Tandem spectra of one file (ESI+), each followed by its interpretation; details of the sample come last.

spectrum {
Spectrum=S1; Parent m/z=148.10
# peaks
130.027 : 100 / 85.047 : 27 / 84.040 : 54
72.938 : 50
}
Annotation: Reads as inorganic or metal-containing ion. This scan alone may not settle the call. (p = 0.78). Retention 120 s.

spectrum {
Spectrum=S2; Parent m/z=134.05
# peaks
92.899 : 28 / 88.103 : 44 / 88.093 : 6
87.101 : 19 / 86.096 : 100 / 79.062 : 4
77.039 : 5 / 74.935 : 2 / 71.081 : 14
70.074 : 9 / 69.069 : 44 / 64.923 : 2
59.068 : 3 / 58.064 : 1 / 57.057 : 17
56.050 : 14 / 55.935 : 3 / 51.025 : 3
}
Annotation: Reads as inorganic or metal-containing ion. This scan alone may not settle the call. (p = 0.78). Retention 120 s.

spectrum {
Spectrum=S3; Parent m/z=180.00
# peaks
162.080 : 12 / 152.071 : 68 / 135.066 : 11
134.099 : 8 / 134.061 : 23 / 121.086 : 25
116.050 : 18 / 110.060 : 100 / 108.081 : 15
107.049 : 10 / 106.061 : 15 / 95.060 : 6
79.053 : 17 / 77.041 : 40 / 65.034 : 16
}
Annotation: Reads as inorganic or metal-containing ion. This scan alone may not settle the call. (p = 0.78). Retention 121 s.

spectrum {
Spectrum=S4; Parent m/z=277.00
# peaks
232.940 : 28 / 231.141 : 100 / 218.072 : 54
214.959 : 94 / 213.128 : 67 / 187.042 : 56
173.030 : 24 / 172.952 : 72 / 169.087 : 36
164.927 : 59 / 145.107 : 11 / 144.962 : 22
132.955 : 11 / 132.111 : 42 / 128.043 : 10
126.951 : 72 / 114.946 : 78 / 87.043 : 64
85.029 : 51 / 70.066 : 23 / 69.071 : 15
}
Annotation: Reads as inorganic or metal-containing ion. This scan alone may not settle the call. (p = 0.78). Retention 121 s.

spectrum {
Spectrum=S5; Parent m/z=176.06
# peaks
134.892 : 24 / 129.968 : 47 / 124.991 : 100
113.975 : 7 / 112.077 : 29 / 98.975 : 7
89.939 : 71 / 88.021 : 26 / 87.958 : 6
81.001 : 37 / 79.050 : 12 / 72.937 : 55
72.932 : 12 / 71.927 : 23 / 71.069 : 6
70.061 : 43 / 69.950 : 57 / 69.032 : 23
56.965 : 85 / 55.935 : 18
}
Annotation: Reads as inorganic or metal-containing ion. This scan alone may not settle the call. (p = 0.78). Retention 119 s.

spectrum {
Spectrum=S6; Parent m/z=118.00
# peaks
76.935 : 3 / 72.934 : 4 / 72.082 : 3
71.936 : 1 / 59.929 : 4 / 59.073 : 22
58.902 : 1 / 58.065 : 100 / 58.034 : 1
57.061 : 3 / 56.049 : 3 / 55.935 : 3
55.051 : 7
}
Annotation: Reads as inorganic or metal-containing ion. This scan alone may not settle the call. (p = 0.78). Retention 121 s.

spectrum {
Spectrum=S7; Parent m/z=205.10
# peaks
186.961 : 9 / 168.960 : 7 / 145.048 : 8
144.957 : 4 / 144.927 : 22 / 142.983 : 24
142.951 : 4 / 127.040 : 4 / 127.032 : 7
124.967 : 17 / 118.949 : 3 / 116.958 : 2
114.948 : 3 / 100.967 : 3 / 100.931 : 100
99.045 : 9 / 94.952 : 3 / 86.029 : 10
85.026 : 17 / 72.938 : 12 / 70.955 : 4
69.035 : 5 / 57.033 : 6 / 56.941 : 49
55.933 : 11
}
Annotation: Reads as inorganic or metal-containing ion. (p = 0.80). Retention 121 s.

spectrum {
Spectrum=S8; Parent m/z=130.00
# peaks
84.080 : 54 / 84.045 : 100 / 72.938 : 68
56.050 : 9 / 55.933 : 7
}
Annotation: Reads as inorganic or metal-containing ion. This scan alone may not settle the call. (p = 0.78). Retention 121 s.

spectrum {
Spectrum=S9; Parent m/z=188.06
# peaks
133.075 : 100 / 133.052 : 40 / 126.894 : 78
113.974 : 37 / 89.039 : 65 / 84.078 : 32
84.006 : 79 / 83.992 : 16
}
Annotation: Reads as inorganic or metal-containing ion. This scan alone may not settle the call. (p = 0.78). Retention 120 s.

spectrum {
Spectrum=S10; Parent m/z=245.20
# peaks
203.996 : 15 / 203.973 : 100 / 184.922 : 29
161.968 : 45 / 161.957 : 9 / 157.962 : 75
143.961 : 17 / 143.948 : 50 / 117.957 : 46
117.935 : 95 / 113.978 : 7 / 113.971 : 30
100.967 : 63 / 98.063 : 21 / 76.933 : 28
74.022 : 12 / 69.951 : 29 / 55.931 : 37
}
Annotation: Reads as inorganic or metal-containing ion. This scan alone may not settle the call. (p = 0.78). Retention 121 s.

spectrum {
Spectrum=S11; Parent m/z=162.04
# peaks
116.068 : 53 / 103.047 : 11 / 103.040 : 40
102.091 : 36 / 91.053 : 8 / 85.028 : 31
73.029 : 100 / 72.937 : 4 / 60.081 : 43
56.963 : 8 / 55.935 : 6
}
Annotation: Low-mass fragments fit 73.029 C3H5O2+. Retention 119 s.

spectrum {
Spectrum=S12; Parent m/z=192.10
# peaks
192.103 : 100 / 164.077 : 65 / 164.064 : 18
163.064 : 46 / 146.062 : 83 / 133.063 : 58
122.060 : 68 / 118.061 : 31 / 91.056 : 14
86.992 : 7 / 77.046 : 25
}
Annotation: Reads as inorganic or metal-containing ion. This scan alone may not settle the call. (p = 0.78). Retention 120 s.

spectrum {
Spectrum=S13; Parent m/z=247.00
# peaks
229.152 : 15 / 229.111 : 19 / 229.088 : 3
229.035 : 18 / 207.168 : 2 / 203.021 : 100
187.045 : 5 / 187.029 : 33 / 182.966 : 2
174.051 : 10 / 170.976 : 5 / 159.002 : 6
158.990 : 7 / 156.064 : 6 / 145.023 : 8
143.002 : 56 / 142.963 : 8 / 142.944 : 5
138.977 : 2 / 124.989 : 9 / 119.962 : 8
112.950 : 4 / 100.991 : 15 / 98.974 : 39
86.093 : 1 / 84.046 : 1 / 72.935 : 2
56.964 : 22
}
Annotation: Reads as inorganic or metal-containing ion. This scan alone may not settle the call. (p = 0.78). Retention 122 s.

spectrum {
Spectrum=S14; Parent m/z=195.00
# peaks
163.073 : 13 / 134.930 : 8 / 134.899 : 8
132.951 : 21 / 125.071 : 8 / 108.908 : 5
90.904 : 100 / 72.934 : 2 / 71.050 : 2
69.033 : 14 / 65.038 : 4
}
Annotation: Reads as inorganic or metal-containing ion. (p = 0.80). Retention 121 s.

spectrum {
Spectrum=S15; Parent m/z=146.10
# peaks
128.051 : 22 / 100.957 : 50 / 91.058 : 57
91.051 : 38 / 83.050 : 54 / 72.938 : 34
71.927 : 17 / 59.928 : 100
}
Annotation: Reads as inorganic or metal-containing ion. This scan alone may not settle the call. (p = 0.78). Retention 120 s.

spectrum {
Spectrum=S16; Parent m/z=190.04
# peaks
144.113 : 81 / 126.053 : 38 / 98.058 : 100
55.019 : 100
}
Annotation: Reads as inorganic or metal-containing ion. This scan alone may not settle the call. (p = 0.78). Retention 120 s.

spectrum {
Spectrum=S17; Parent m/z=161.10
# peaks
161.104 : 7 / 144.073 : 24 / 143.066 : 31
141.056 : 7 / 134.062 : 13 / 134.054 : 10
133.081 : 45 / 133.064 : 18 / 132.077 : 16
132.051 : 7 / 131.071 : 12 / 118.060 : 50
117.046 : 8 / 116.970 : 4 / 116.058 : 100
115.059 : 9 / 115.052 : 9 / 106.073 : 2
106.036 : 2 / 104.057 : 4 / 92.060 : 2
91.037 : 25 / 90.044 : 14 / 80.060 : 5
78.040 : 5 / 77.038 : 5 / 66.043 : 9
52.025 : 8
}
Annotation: Reads as inorganic or metal-containing ion. This scan alone may not settle the call. (p = 0.78). Retention 120 s.

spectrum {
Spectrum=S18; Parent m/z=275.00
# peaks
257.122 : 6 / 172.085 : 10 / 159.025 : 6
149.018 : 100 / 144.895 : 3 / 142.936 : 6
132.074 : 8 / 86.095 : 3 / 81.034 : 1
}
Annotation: Reads as inorganic or metal-containing ion. This scan alone may not settle the call. (p = 0.78). Retention 122 s.

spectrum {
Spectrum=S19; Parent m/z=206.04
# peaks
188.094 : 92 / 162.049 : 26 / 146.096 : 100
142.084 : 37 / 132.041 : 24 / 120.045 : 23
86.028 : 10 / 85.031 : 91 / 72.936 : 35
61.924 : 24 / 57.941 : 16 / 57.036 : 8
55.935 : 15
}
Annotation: Reads as inorganic or metal-containing ion. This scan alone may not settle the call. (p = 0.78). Retention 120 s.

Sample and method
Organism: Mus musculus
MS platform: ABI Sciex 5600 TripleTOF
Preparation in this study: Serum extracted with 4 volumes cold methanol with deuterated internal standards, dried, redissolved in 10% acetonitrile; reversed-phase UPLC BEH C18, ABI Sciex 5600 TripleTOF.
Treatment: none (chow diet)
Genotype: wild type
Material: serum
Run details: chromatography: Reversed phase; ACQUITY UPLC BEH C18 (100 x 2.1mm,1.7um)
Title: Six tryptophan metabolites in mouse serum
